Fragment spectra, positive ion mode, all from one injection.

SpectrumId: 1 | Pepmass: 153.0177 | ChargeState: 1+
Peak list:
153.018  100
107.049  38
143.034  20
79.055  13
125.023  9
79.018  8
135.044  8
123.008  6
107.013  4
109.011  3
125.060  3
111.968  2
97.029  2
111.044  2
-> Low-mass fragments fit 125.023 C6H5O3+, 97.029 C5H5O2+, 79.018 C5H3O+. Retention time: 1.3 min.

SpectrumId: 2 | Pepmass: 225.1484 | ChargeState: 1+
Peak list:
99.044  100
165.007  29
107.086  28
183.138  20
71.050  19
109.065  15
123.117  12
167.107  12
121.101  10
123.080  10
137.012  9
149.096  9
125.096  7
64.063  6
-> Low-mass fragments fit 149.096 C10H13O+, 125.096 C8H13O+, 123.117 C9H15+, 123.080 C8H11O+, 109.065 C7H9O+, 107.086 C8H11+, 99.044 C5H7O2+, 71.050 C4H7O+. Retention time: 1.3 min.

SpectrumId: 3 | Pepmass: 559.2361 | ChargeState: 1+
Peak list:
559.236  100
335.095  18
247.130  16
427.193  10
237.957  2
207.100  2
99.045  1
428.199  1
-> Low-mass fragments fit 99.045 C5H7O2+. Retention time: 1.3 min.

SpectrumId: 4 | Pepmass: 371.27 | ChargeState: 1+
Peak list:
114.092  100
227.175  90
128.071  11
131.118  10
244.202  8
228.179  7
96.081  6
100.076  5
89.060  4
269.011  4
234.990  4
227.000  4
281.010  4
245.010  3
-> Low-mass fragments fit 131.118 C6H15N2O+, 128.071 C6H10NO2+, 114.092 C6H12NO+, 100.076 C5H10NO+, 96.081 C6H10N+. Retention time: 1.3 min.

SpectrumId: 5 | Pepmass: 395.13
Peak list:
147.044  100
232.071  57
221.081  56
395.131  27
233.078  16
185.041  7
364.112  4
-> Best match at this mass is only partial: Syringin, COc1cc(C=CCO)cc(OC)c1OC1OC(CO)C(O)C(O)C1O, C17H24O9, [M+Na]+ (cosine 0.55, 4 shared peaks). Retention time: 1.3 min.

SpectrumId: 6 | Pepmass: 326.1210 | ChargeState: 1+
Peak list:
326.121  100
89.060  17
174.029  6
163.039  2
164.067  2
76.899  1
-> Low-mass fragments fit 89.060 C4H9O2+. Retention time: 1.4 min.

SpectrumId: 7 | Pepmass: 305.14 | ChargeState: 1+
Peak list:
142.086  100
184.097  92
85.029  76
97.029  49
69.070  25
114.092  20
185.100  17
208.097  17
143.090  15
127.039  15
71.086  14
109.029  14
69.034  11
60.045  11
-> Low-mass fragments fit 127.039 C6H7O3+, 114.092 C6H12NO+, 109.029 C6H5O2+, 97.029 C5H5O2+, 85.029 C4H5O2+, 71.086 C5H11+, 69.070 C5H9+, 69.034 C4H5O+. Retention time: 1.4 min.

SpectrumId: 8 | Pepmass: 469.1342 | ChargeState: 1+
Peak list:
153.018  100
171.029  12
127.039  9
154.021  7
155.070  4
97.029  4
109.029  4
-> Low-mass fragments fit 171.029 C7H7O5+, 127.039 C6H7O3+. Retention time: 1.4 min.

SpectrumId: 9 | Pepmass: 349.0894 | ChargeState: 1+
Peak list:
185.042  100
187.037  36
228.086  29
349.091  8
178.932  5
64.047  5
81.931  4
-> Unknown. Retention time: 1.4 min.

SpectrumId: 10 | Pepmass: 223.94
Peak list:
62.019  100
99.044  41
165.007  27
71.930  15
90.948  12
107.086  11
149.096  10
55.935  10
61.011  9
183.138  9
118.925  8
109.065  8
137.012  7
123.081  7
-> Reads as inorganic or metal-containing ion. A better scan would help confirm this. Estimated probability 0.78. Retention time: 1.4 min.

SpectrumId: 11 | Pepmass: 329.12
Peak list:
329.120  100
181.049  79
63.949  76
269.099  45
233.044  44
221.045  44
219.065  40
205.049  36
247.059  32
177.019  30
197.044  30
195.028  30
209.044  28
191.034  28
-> Not annotated. Retention time: 1.4 min.

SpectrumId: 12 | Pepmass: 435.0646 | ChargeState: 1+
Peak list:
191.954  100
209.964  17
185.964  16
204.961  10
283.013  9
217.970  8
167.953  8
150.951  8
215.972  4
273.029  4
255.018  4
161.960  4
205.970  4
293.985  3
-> Reads as inorganic or metal-containing ion. Estimated probability 0.80. Retention time: 1.4 min.

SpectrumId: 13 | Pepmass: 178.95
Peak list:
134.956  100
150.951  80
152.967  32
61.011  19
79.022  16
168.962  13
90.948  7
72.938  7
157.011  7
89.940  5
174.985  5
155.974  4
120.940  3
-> Reads as inorganic or metal-containing ion. Estimated probability 0.80. Retention time: 1.4 min.

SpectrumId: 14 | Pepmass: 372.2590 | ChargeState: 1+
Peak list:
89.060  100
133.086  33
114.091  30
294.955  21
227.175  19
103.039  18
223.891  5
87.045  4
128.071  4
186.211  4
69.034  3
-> Low-mass fragments fit 114.091 C6H12NO+, 103.039 C4H7O3+, 89.060 C4H9O2+. Retention time: 1.4 min.

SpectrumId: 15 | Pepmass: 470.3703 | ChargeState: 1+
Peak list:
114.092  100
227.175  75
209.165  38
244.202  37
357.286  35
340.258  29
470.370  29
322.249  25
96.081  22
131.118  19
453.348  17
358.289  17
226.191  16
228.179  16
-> Low-mass fragments fit 131.118 C6H15N2O+, 114.092 C6H12NO+, 96.081 C6H10N+. Retention time: 1.4 min.

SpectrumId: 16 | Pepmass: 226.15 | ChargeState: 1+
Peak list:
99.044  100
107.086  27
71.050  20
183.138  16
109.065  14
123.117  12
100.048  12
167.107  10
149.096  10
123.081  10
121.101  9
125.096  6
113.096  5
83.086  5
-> Not annotated. Retention time: 1.4 min.

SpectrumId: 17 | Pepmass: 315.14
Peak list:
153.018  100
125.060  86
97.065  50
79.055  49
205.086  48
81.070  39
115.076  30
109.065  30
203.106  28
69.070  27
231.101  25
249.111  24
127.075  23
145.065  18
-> Low-mass fragments fit 127.075 C7H11O2+, 125.060 C7H9O2+, 115.076 C6H11O2+, 109.065 C7H9O+, 97.065 C6H9O+, 81.070 C6H9+, 79.055 C6H7+, 69.070 C5H9+. Retention time: 1.5 min.

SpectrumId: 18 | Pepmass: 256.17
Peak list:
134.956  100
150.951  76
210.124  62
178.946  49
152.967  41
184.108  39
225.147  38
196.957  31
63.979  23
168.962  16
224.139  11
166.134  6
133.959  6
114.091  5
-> Not annotated. Retention time: 1.5 min.

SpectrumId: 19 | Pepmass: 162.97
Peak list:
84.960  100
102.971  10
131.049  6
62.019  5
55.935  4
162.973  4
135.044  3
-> Reads as inorganic or metal-containing ion. Estimated probability 0.80. Retention time: 1.5 min.

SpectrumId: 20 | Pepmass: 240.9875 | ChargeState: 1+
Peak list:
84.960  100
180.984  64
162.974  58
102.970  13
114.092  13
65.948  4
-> Reads as inorganic or metal-containing ion. Estimated probability 0.80. Retention time: 1.5 min.

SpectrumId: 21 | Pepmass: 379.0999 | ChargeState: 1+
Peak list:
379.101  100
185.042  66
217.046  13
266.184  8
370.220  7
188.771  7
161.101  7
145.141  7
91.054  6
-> Low-mass fragments fit 91.054 C7H7+. Retention time: 1.5 min.

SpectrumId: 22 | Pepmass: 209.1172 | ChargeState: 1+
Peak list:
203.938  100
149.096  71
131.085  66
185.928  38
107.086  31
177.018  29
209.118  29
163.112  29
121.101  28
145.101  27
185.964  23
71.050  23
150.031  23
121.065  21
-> Low-mass fragments fit 163.112 C11H15O+, 149.096 C10H13O+, 145.101 C11H13+, 131.085 C10H11+, 121.065 C8H9O+, 107.086 C8H11+, 71.050 C4H7O+. Retention time: 1.5 min.

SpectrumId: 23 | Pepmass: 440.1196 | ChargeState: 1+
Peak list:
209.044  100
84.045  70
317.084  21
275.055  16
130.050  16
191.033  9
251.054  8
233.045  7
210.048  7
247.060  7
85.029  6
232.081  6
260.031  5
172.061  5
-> Low-mass fragments fit 172.061 C7H10NO4+, 130.050 C5H8NO3+, 85.029 C4H5O2+, 84.045 C4H6NO+. Retention time: 1.5 min.

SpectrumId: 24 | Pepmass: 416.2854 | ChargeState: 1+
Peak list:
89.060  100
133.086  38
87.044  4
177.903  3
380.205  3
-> Low-mass fragments fit 89.060 C4H9O2+. Retention time: 1.5 min.

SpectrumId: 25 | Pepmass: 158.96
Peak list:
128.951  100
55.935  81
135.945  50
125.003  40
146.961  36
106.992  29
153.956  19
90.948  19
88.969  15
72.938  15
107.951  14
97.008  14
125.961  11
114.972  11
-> Reads as inorganic or metal-containing ion. Estimated probability 0.80. Retention time: 1.5 min.

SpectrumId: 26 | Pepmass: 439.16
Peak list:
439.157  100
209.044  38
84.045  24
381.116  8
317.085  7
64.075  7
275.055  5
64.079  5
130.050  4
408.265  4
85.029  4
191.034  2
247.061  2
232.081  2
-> Low-mass fragments fit 130.050 C5H8NO3+, 85.029 C4H5O2+, 84.045 C4H6NO+. Retention time: 1.6 min.

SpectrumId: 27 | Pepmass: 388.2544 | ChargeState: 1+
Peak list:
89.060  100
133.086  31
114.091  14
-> Low-mass fragments fit 114.091 C6H12NO+, 89.060 C4H9O2+. Retention time: 1.6 min.

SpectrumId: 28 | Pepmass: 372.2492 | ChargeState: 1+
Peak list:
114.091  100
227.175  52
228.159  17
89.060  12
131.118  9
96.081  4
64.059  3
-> Low-mass fragments fit 131.118 C6H15N2O+, 114.091 C6H12NO+, 89.060 C4H9O2+. Retention time: 1.6 min.

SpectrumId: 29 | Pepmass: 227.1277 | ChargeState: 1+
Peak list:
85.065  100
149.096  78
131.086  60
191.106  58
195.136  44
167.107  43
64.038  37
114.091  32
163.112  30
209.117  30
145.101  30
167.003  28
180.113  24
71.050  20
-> Low-mass fragments fit 163.112 C11H15O+, 149.096 C10H13O+, 85.065 C5H9O+, 71.050 C4H7O+. Retention time: 1.6 min.

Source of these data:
Species: Euphorbiaceae
Acquired on: Q-Exactive Plus
Study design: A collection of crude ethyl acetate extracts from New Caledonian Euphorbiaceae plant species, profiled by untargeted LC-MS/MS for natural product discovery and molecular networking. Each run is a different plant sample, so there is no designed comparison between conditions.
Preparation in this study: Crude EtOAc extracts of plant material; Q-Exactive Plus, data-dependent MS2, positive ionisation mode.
This injection: extract: ethyl acetate; material: plant crude extract; setting: New Caledonia; method: Q-Exactive Plus, ddMS2, positive mode
Study: New Caledonian Euphorbiaceae part1
